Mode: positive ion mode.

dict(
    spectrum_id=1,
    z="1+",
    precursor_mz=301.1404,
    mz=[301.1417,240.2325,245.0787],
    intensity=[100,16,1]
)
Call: Ion formula probably C16H22NaO4+. A better scan would help confirm this. Elutes at 6.7 min.

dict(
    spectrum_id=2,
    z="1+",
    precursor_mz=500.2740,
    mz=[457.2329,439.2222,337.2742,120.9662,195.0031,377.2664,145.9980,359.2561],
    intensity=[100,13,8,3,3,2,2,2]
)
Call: A weak lead: LPE 18:2, C23H44NO7P, [M+Na]+. Elutes at 7.1 min.
Assigned peaks: m/z 457.2329 C21H39NaO7P+ loss of C2H5N | m/z 439.2222 C21H37NaO6P+ loss of C2H7NO | m/z 337.2742 C21H37O3+ loss of C2H7NNaO4P

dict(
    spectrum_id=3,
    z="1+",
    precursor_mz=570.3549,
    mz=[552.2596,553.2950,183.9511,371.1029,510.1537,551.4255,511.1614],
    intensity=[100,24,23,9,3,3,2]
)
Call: Ion formula C30H53NO7P+; adduct and structure open. A better scan would help confirm this. Some main peaks are unassigned, so the spectrum may be mixed. Elutes at 7.0 min.

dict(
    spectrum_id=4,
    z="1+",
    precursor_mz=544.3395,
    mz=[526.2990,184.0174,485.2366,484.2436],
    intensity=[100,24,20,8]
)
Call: Ion formula C28H51NO7P+; adduct and structure open. A better scan would help confirm this. Some main peaks are unassigned, so the spectrum may be mixed. Elutes at 6.9 min.

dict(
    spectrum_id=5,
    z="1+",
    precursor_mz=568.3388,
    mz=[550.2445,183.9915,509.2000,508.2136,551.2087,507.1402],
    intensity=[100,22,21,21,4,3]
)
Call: Ion formula C30H51NO7P+; adduct and structure open. A better scan would help confirm this. Some main peaks are unassigned, so the spectrum may be mixed. Elutes at 6.7 min.

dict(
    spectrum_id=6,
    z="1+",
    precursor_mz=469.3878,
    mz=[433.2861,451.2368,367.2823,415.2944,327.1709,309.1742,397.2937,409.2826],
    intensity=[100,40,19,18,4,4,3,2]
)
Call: Ion formula probably C28H53O5+. A better scan would help confirm this. Some main peaks are unassigned, so the spectrum may be mixed. Elutes at 6.8 min.

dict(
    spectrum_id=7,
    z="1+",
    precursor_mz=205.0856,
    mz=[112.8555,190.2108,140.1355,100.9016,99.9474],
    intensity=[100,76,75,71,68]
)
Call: Ion formula probably C12H13O3+. Elutes at 6.8 min.

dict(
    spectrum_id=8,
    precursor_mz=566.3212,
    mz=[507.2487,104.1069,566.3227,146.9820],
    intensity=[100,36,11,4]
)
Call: Probably LPC 20:4, C28H50NO7P, as [M+Na]+. Elutes at 6.7 min.
Assigned peaks: m/z 566.3227 C28H50NNaO7P+ (precursor) | m/z 507.2487 C25H41NaO7P+ loss of C3H9N | m/z 146.9820 C2H5NaO4P+ | m/z 104.1069 C5H14NO+

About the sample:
Source: Homo sapiens
MS platform: LTQ Velos ETD
Run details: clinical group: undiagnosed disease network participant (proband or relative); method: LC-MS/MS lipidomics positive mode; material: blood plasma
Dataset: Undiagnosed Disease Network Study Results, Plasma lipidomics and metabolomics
